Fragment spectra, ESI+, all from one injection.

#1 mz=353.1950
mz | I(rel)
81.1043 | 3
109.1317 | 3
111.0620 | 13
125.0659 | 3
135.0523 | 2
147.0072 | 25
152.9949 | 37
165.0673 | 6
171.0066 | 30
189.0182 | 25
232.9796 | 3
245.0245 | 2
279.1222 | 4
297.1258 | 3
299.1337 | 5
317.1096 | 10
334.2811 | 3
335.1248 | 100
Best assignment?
Composition C19H29O6+; not identified further. A better scan would help confirm this. Some main peaks are unassigned, so the spectrum may be mixed. Observed at 6.2 min.

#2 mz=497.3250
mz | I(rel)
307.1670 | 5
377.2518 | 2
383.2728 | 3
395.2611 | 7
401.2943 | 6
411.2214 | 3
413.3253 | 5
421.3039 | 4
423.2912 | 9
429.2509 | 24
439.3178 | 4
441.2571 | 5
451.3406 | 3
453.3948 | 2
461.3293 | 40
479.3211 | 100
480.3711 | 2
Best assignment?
Composition C31H45O5+; not identified further. A better scan would help confirm this. Observed at 6.2 min.

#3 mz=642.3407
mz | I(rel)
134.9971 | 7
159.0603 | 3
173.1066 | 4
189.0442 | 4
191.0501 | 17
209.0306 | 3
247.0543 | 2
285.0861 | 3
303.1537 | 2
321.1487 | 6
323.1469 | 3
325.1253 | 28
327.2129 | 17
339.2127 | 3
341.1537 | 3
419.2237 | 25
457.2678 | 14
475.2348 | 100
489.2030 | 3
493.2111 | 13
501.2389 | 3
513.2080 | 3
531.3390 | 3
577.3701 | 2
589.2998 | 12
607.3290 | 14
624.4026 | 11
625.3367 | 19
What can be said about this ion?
Composition C39H48NO7+; not identified further. A better scan would help confirm this. Estimated probability 0.95. Observed at 6.2 min.
Peak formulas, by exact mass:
  321.1487 C21H21O3+
  419.2237 C30H29NO+•
  475.2348 C29H33NO5+•
  589.2998 C35H43NO7+•
  607.3290 C39H45NO5+•
  625.3367 C39H47NO6+•

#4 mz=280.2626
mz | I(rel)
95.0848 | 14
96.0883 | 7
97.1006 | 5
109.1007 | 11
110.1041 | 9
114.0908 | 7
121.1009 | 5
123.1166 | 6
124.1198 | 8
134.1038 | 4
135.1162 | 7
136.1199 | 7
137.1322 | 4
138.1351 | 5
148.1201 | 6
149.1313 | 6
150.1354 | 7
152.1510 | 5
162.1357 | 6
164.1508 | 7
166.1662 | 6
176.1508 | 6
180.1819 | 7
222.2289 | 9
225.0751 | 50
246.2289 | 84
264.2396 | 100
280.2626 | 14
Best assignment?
Composition C18H34NO+; not identified further. A better scan would help confirm this. Some main peaks are unassigned, so the spectrum may be mixed. Observed at 6.2 min.

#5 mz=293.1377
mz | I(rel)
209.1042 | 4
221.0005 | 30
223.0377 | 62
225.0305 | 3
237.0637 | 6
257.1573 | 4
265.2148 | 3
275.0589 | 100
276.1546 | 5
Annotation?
Composition C16H21O5+; not identified further. A better scan would help confirm this. Some main peaks are unassigned, so the spectrum may be mixed. Observed at 6.3 min.

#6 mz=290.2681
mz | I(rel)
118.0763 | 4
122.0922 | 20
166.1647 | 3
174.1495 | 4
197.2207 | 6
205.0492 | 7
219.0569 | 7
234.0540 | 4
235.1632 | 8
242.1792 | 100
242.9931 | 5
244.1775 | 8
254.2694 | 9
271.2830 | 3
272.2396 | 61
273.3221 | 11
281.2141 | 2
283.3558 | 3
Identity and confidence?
Composition C16H36NO3+; not identified further. A better scan would help confirm this. Some main peaks are unassigned, so the spectrum may be mixed. Observed at 6.3 min.

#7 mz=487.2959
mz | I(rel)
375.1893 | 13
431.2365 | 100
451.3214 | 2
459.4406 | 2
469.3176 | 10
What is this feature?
Composition C29H44O4P+; not identified further. A better scan would help confirm this. Observed at 6.3 min.

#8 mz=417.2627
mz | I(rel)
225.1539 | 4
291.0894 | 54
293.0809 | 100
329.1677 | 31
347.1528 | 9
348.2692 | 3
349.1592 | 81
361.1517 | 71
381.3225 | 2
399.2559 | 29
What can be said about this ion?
Composition C25H37O5+; not identified further. A better scan would help confirm this. Some main peaks are unassigned, so the spectrum may be mixed. Observed at 6.3 min.

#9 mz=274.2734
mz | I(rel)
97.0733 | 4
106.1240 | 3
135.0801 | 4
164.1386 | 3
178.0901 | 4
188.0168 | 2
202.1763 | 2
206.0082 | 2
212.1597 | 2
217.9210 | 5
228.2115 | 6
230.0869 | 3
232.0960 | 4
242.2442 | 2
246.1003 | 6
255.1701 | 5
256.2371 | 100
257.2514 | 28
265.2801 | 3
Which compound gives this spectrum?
Tentative composition C16H36NO2+. Some main peaks are unassigned, so the spectrum may be mixed. Observed at 6.3 min.

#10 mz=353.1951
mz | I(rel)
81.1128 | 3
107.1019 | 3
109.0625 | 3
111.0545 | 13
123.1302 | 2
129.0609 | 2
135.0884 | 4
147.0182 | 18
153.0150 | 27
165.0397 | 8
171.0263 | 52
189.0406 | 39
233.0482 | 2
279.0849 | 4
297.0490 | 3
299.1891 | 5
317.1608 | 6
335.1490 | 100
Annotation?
Composition C19H29O6+; not identified further. A better scan would help confirm this. Some main peaks are unassigned, so the spectrum may be mixed. Observed at 6.4 min.

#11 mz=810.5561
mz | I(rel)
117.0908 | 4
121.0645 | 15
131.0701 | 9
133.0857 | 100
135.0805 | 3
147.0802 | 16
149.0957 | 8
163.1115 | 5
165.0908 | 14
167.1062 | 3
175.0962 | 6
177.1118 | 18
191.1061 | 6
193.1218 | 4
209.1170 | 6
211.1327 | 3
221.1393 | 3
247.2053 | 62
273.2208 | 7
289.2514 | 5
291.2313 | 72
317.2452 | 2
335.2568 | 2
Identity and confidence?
[M+NH4]+ of C41H76O14; a weak lead is CCCCCCCCCc1ccc(OCCOCCOCCOCCOCCOCCOCCOCCOCCOCCOCCOCCOCCO)cc1 or something close to it. Likely class: Phenol ethers. Estimated probability 0.53. Observed at 6.4 min.
Peak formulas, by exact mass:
  121.0645 C8H9O+
  131.0701 C6H11O3+
  133.0857 C6H13O3+
  147.0802 C10H11O+
  149.0957 C10H13O+
  163.1115 C11H15O+
  165.0908 C10H13O2+
  175.0962 C8H15O4+
  177.1118 C8H17O4+
  191.1061 C12H15O2+
  193.1218 C12H17O2+
  209.1170 C12H17O3+
  247.2053 C17H27O+
  273.2208 C19H29O+
  289.2514 C20H33O+
  291.2313 C19H31O2+
Chance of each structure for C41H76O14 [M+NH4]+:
  CCCCCCCCCc1ccc(OCCOCCOCCOCCOCCOCCOCCOCCOCCOCCOCCOCCOCCO)cc1, p=0.38
  CCC(C)CCC(CC)c1ccc(OCCOCCOCCOCCOCCOCCOCCOCCOCCOCCOCCOCCOCCO)cc1, p=0.06
  CCCCCCC(C)(C)c1ccc(OCCOCCOCCOCCOCCOCCOCCOCCOCCOCCOCCOCCOCCO)cc1, p=0.05
  CCCCCC(C)(CC)c1ccc(OCCOCCOCCOCCOCCOCCOCCOCCOCCOCCOCCOCCOCCO)cc1, p=0.04
  not listed, p=0.47

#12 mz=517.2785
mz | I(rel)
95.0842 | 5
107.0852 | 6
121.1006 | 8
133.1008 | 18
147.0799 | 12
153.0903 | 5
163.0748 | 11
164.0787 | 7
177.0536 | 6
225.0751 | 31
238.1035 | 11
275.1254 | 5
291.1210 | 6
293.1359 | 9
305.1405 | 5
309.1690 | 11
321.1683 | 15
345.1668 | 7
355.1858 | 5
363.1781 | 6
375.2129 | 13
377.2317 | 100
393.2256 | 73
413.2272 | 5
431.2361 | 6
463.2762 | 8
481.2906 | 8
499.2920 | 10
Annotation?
Fragments with one fitting formula: 133.1008 C10H13+, 121.1006 C9H13+, 107.0852 C8H11+. Observed at 6.4 min.

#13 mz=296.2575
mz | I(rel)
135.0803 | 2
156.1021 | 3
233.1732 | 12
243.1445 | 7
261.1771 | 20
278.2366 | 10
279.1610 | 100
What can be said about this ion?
Composition C18H34NO2+; not identified further. A better scan would help confirm this. Some main peaks are unassigned, so the spectrum may be mixed. Observed at 6.4 min.

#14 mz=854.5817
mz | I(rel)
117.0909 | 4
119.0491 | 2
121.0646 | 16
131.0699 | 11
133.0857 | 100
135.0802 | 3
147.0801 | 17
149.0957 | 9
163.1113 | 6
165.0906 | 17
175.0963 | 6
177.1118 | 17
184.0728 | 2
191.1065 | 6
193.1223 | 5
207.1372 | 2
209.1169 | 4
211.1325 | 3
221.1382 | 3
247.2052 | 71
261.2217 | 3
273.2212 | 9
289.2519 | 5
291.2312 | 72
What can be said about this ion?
[M+NH4]+ of C43H80O15; a weak lead is CCCCCCCCCc1ccc(OCCOCCOCCOCCOCCOCCOCCOCCOCCOCCOCCOCCOCCOCCO)cc1 or something close to it. Estimated probability 0.52. Observed at 6.4 min.
Peak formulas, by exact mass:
  121.0646 C8H9O+
  131.0699 C6H11O3+
  133.0857 C6H13O3+
  147.0801 C10H11O+
  149.0957 C10H13O+
  163.1113 C11H15O+
  165.0906 C10H13O2+
  175.0963 C8H15O4+
  177.1118 C8H17O4+
  191.1065 C12H15O2+
  193.1223 C12H17O2+
  209.1169 C12H17O3+
  247.2052 C17H27O+
  273.2212 C19H29O+
  289.2519 C20H33O+
  291.2312 C19H31O2+
Chance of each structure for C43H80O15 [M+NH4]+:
  CCCCCCCCCc1ccc(OCCOCCOCCOCCOCCOCCOCCOCCOCCOCCOCCOCCOCCOCCO)cc1, p=0.23
  CCC(C)CCC(CC)c1ccc(OCCOCCOCCOCCOCCOCCOCCOCCOCCOCCOCCOCCOCCOCCO)cc1, p=0.04
  CCCCCCC(C)(C)c1ccc(OCCOCCOCCOCCOCCOCCOCCOCCOCCOCCOCCOCCOCCOCCO)cc1, p=0.03
  not listed, p=0.70

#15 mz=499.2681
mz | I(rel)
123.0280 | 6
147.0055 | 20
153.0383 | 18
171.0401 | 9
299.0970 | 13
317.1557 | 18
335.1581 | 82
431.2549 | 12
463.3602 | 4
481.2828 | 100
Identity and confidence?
Tentative composition C29H39O7+. A better scan would help confirm this. Some main peaks are unassigned, so the spectrum may be mixed. Observed at 6.5 min.

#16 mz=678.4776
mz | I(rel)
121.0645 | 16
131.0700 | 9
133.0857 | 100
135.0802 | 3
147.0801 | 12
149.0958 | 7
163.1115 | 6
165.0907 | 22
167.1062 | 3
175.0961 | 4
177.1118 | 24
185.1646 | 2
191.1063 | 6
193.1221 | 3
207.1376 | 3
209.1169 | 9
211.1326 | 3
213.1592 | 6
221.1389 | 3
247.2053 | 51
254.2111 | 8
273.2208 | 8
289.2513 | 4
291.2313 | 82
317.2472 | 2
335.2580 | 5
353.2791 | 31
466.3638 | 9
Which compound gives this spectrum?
[M+NH4]+ of C35H64O11; a weak lead is CCCCCCCCCc1ccc(OCCOCCOCCOCCOCCOCCOCCOCCOCCOCCO)cc1 or something close to it. Estimated probability 0.52. Observed at 6.5 min.
Peak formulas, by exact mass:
  121.0645 C8H9O+
  131.0700 C6H11O3+
  133.0857 C6H13O3+
  147.0801 C10H11O+
  149.0958 C10H13O+
  163.1115 C11H15O+
  165.0907 C10H13O2+
  175.0961 C8H15O4+
  177.1118 C8H17O4+
  191.1063 C12H15O2+
  209.1169 C12H17O3+
  247.2053 C17H27O+
  254.2111 C15H28NO2+
  273.2208 C19H29O+
  289.2513 C20H33O+
  291.2313 C19H31O2+
  335.2580 C21H35O3+
Chance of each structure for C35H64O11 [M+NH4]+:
  CCCCCCCCCc1ccc(OCCOCCOCCOCCOCCOCCOCCOCCOCCOCCO)cc1, p=0.34
  CC(C)CC(C)CC(C)c1ccc(OCCOCCOCCOCCOCCOCCOCCOCCOCCOCCO)cc1, p=0.06
  CCC(C)CCC(CC)c1ccc(OCCOCCOCCOCCOCCOCCOCCOCCOCCOCCO)cc1, p=0.06
  CCCCCCC(C)(C)c1ccc(OCCOCCOCCOCCOCCOCCOCCOCCOCCOCCO)cc1, p=0.04
  CC(C)CCCCCCc1ccc(OCCOCCOCCOCCOCCOCCOCCOCCOCCOCCO)cc1, p=0.03
  not listed, p=0.47

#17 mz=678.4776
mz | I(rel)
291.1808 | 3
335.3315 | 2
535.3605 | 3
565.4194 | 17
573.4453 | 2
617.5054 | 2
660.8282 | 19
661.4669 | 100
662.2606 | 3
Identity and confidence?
Composition C35H68NO11+; not identified further. A better scan would help confirm this. Some main peaks are unassigned, so the spectrum may be mixed. Observed at 6.5 min.

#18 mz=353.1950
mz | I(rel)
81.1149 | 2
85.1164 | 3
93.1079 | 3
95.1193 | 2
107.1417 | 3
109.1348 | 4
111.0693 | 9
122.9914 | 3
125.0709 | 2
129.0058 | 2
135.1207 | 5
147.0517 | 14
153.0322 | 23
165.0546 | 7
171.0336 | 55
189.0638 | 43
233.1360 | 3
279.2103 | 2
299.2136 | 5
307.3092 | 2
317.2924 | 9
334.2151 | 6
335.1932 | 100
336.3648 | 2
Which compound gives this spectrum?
Composition C19H29O6+; not identified further. A better scan would help confirm this. Some main peaks are unassigned, so the spectrum may be mixed. Observed at 6.5 min.

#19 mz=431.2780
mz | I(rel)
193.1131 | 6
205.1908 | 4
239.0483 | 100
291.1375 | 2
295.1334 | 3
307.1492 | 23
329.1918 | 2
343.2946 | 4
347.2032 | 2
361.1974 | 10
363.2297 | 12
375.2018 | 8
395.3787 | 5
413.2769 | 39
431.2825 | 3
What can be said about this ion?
Tentative composition C26H39O5+. A better scan would help confirm this. Some main peaks are unassigned, so the spectrum may be mixed. Observed at 6.5 min.

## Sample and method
Source given for the study: soil microbial community
Mass spectrometer: LTQ Orbitrap Velos Pro
Time: 30 min after wet-up
Treatment: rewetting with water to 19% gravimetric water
Method: LC-MS/MS positive mode, reversed-phase lipidomics
Material: arid grassland soil
Title: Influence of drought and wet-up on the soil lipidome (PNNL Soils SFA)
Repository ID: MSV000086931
